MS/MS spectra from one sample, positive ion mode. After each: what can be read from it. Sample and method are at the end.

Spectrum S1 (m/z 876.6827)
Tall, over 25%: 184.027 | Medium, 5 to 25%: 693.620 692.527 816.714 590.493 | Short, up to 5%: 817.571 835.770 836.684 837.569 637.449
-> Ion formula probably C52H95NO7P+. A better scan would help confirm this. RT 23.1 min.

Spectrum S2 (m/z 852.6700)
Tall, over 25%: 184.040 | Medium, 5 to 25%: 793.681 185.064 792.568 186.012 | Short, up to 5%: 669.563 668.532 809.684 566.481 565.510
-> A weak lead: PC O-42:5, C50H92NO7P, [M+H]+. What was isolated is the M+2 isotope of that ion. (p = 0.53). RT 22.9 min.

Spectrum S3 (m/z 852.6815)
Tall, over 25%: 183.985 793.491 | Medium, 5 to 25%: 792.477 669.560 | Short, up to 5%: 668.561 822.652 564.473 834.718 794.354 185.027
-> Ion formula probably C50H95NO7P+. A better scan would help confirm this. Some main peaks are unassigned, so the spectrum may be mixed. RT 23.3 min.

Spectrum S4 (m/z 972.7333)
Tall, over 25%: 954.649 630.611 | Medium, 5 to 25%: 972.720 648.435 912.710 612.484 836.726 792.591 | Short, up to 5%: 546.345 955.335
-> Ion formula probably C54H102NO13+. Some main peaks are unassigned, so the spectrum may be mixed. RT 23.0 min.

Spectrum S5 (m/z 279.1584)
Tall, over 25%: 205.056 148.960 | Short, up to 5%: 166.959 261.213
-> Ion formula probably C16H23O4+. Some main peaks are unassigned, so the spectrum may be mixed. RT 23.1 min.

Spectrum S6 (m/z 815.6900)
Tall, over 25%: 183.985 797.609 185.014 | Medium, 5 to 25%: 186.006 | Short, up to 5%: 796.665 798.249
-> Ion formula probably C47H94N2O6P+. What was isolated is the M+2 isotope of that ion. RT 23.1 min.

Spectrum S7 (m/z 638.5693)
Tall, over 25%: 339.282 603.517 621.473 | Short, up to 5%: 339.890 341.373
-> Ion formula probably C39H76NO5+. A better scan would help confirm this. Some main peaks are unassigned, so the spectrum may be mixed. RT 23.3 min.

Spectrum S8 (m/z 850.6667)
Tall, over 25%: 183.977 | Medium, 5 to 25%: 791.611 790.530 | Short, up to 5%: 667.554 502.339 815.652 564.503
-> Ion formula C50H93NO7P+; adduct and structure open. Likely class: Glycerophospholipids. A better scan would help confirm this. (p = 0.94). RT 23.0 min.

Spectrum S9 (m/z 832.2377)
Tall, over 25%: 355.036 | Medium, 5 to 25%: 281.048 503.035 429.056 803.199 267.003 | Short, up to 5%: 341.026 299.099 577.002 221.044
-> Likely siloxane background ion. A better scan would help confirm this. (p = 0.93). RT 23.4 min.

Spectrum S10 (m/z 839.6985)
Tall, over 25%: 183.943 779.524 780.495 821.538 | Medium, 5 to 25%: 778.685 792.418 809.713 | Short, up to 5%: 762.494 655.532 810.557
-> Ion formula probably C49H96N2O6P+. A better scan would help confirm this. Some main peaks are unassigned, so the spectrum may be mixed. RT 23.3 min.

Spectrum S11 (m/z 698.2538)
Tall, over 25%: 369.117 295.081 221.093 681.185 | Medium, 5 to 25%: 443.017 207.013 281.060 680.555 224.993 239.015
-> Likely siloxane background ion. A better scan would help confirm this. (p = 0.93). RT 23.0 min.

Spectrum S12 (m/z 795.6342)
Tall, over 25%: 612.569 736.561 [C41H80NNaO6P+ loss of C3H9N] | Medium, 5 to 25%: 146.982 [C2H5NaO4P+] | Short, up to 5%: 262.253 [C18H32N+] 184.073 572.576 795.637 [precursor] 590.589 263.257 250.253
-> C44H89N2NaO6P+; most likely C44H89N2O6P as [M+Na]+. No structure assigned. Likely class: Sphingolipids. (p = 0.76). RT 22.8 min.

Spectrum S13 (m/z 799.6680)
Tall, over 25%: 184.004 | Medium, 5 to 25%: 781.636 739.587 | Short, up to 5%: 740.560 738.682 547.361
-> Ion formula C46H92N2O6P+; adduct and structure open. A better scan would help confirm this. RT 23.0 min.

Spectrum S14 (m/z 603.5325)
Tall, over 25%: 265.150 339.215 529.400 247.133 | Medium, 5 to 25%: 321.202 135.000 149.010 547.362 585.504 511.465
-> Ion formula C39H71O4+; adduct and structure open. A better scan would help confirm this. Some main peaks are unassigned, so the spectrum may be mixed. RT 23.3 min.

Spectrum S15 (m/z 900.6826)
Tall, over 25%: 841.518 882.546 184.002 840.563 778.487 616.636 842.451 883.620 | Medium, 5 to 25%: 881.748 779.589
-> Ion formula probably C54H95NO7P+. A better scan would help confirm this. Some main peaks are unassigned, so the spectrum may be mixed. RT 22.8 min.

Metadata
Source: Homo sapiens
MS platform: LTQ Velos ETD
Method: LC-MS/MS lipidomics, positive mode
Clinical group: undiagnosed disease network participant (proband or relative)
Material: blood plasma
Title: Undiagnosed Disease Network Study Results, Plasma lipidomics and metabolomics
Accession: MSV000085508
